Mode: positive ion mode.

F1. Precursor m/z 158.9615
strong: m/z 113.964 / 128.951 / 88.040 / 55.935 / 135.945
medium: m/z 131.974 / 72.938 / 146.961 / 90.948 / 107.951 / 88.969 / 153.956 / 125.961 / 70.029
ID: Reads as inorganic or metal-containing ion. Confidence 0.80. It comes off at 25 s.

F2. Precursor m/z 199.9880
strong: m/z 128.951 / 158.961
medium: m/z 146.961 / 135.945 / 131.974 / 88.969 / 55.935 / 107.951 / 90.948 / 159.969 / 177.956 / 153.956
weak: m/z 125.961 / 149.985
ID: Reads as inorganic or metal-containing ion. Confidence 0.80. It comes off at 26 s.

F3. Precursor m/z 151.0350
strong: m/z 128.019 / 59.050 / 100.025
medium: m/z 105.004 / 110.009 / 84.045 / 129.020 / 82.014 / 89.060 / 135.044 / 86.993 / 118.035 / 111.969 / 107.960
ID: Reads as magnesium adduct ion (MgC5H7N2O2+). A better scan would help confirm this. Confidence 0.77. It comes off at 29 s.

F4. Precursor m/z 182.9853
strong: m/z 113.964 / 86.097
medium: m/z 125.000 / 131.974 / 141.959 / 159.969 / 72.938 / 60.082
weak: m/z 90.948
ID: Reads as inorganic or metal-containing ion. Confidence 0.80. It comes off at 32 s.

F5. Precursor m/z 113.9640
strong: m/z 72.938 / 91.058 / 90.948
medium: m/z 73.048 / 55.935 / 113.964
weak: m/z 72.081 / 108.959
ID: Reads as iron adduct ion (FeC2H4NO+). Confidence 0.97. It comes off at 36 s.

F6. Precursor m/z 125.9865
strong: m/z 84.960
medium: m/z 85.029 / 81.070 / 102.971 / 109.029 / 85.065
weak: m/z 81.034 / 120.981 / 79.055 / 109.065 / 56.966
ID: Reads as calcium adduct ion (CaC3H4NO2+). Confidence 0.65. It comes off at 37 s.

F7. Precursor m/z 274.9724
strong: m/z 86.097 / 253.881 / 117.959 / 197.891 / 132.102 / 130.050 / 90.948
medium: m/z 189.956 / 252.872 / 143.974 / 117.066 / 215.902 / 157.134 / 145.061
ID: Reads as inorganic or metal-containing ion. Confidence 0.80. It comes off at 37 s.

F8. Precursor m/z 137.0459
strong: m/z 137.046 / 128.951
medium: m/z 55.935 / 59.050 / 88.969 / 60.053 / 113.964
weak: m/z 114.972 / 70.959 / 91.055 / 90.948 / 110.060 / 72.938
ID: Best ion formula, uncertain: C5H5N4O+. A better scan would help confirm this. Some main peaks are unassigned, so the spectrum may be mixed. It comes off at 40 s.

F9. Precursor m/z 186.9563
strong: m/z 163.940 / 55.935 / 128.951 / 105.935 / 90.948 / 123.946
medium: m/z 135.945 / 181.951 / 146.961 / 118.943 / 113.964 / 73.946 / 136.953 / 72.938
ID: Reads as inorganic or metal-containing ion. Confidence 0.80. It comes off at 45 s.

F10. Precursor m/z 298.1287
strong: m/z 280.118 [C14H18NO5+ (loss of H2O)] / 234.112 [C13H16NO3+ (loss of CH2O2 + H2O)] / 215.000
medium: m/z 262.108 [C14H16NO4+ (loss of 2 H2O)] / 120.081 [C8H10N+] / 70.066 [C4H8N+] / 132.081 [C9H10N+] / 131.058 / 281.121 / 253.881 / 235.116 / 252.123 [C13H18NO4+ (loss of CH2O2)] / 166.087 [C9H12NO2+] / 208.954
ID: Likely formula C14H19NO6 ([M+H]+, ion C14H20NO6+). Confidence 0.85. It comes off at 46 s.
Chance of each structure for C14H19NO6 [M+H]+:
- O=C(O)C(Cc1ccccc1)NCC1(O)OCC(O)C1O, p=13%
- O=C(O)C(Cc1ccccc1)NCC(=O)C(O)C(O)CO, p=6%
- other, p=81%

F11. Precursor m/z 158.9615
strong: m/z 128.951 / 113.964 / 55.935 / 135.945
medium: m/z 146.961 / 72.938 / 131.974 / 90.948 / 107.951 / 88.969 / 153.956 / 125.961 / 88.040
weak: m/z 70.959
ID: Reads as inorganic or metal-containing ion. Confidence 0.80. It comes off at 47 s.

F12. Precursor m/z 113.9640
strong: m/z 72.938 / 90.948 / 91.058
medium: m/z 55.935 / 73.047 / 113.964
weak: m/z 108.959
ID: Reads as iron adduct ion (FeC2H4NO+). Confidence 0.97. It comes off at 47 s.

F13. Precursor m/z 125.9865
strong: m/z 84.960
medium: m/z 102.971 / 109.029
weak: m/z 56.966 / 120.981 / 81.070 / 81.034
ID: Reads as calcium adduct ion (CaC3H4NO2+). Confidence 0.65. It comes off at 48 s.

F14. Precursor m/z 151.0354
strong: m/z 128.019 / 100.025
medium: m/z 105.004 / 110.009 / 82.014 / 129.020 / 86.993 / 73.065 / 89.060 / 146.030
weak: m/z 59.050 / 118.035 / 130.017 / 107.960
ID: Reads as magnesium adduct ion (MgC5H7N2O2+). Confidence 0.79. It comes off at 49 s.

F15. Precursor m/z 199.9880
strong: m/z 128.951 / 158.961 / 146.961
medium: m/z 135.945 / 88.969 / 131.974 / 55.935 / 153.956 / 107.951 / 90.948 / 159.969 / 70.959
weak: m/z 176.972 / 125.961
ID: Reads as inorganic or metal-containing ion. Confidence 0.80. It comes off at 50 s.

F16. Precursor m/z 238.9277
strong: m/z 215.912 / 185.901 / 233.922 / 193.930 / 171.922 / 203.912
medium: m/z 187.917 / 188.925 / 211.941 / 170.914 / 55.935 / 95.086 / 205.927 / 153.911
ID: Reads as inorganic or metal-containing ion. Confidence 0.80. It comes off at 51 s.

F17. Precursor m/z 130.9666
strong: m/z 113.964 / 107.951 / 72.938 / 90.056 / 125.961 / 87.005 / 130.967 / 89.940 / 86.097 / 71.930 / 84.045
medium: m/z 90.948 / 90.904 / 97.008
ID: Reads as iron adduct ion (FeC2H5NO2+). Confidence 0.97. It comes off at 52 s.

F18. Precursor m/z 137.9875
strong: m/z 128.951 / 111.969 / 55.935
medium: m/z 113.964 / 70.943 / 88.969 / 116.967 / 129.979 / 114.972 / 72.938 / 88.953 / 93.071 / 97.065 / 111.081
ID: Reads as inorganic or metal-containing ion. Confidence 0.80. It comes off at 52 s.

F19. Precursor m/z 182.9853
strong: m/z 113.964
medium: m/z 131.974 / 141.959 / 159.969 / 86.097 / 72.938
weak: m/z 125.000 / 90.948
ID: Reads as inorganic or metal-containing ion. Confidence 0.80. It comes off at 54 s.

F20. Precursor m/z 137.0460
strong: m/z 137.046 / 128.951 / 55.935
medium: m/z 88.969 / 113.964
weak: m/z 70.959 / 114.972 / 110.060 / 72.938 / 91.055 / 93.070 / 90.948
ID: Best ion formula, uncertain: C5H5N4O+. A better scan would help confirm this. Some main peaks are unassigned, so the spectrum may be mixed. It comes off at 54 s.

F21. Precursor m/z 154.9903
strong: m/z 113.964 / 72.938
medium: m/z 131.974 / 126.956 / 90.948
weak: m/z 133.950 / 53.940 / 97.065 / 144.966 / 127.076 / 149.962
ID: Reads as inorganic or metal-containing ion. Confidence 0.80. It comes off at 56 s.

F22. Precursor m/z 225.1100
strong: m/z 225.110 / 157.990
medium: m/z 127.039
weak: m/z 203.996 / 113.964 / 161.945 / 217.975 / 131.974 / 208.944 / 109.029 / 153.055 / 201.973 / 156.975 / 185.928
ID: Ion formula C10H18NaO4+; adduct and structure open. Another ion of the same compound would help confirm this. It comes off at 56 s.

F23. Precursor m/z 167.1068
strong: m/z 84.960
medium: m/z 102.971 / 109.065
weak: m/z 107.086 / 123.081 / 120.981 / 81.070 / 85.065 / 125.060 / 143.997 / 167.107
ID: Likely formula C10H14O2 ([M+H]+, ion C10H15O2+). Some main peaks are unassigned, so the spectrum may be mixed. It comes off at 56 s.

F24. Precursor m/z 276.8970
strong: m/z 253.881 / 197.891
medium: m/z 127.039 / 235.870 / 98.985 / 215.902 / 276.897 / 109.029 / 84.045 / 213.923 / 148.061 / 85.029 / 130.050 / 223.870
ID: Reads as inorganic or metal-containing ion. Confidence 0.80. It comes off at 56 s.

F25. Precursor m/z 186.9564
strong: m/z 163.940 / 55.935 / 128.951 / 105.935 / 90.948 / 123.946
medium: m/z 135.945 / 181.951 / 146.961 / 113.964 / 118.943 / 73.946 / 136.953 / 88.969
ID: Reads as inorganic or metal-containing ion. Confidence 0.80. It comes off at 58 s.

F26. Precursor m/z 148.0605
strong: m/z 84.045 [C4H6NO+ (loss of CH2O2 + H2O)]
medium: m/z 102.055 [C4H8NO2+ (loss of CH2O2)] / 130.050 [C5H8NO3+ (loss of H2O)] / 130.967 / 107.951 / 89.940 / 125.961
weak: m/z 148.060 [C5H10NO4+ (precursor)] / 85.048
ID: [M+H]+ of C5H9NO4, probably glutamic acid, NC(CCC(=O)O)C(=O)O. A better scan would help confirm this. Confidence 0.88. It comes off at 60 s.
Chance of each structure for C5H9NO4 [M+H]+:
- glutamic acid, NC(CCC(=O)O)C(=O)O, p=88%
- other, p=12%

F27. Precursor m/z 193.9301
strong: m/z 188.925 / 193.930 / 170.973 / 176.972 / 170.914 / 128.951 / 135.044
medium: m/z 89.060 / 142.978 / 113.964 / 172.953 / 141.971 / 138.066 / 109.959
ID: Reads as inorganic or metal-containing ion. Confidence 0.80. It comes off at 61 s.

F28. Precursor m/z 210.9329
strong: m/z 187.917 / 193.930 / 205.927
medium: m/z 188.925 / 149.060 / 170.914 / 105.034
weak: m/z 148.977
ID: Reads as inorganic or metal-containing ion. Confidence 0.80. It comes off at 62 s.

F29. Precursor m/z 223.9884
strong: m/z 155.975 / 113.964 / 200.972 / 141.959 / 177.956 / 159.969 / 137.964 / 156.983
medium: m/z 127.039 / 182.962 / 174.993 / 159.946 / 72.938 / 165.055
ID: Reads as inorganic or metal-containing ion. Confidence 0.80. It comes off at 63 s.

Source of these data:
Source: Homo sapiens
MS platform: Q Exactive
Study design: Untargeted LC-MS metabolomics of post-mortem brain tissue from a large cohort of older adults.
Material: brain tissue
Dataset: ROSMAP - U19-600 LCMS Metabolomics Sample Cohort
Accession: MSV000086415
